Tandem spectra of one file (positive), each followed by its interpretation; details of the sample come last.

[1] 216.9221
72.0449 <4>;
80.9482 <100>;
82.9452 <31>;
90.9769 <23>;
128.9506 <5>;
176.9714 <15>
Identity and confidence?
Likely inorganic or metal-containing ion. Estimated probability 0.80. tR 2.1 min.

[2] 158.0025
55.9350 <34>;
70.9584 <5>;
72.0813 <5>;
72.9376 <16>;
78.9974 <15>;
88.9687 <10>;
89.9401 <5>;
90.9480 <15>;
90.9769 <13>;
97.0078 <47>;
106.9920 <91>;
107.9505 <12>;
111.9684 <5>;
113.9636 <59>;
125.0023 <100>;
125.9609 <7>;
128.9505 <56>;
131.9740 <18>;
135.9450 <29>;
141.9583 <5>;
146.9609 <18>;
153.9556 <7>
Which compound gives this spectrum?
Reads as iron adduct ion (FeC5H10O2+). This scan alone may not settle the call. Estimated probability 0.95. tR 2.1 min.

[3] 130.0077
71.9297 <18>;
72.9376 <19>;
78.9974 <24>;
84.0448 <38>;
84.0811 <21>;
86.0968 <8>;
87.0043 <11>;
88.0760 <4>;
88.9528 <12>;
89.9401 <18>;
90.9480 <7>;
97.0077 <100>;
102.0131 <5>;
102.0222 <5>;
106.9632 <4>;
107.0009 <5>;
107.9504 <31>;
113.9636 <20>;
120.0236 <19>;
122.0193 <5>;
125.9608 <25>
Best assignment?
Not annotated. tR 2.0 min.

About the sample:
Sample origin: Homo sapiens
Acquired on: Q Exactive
This injection: material: blood plasma
Data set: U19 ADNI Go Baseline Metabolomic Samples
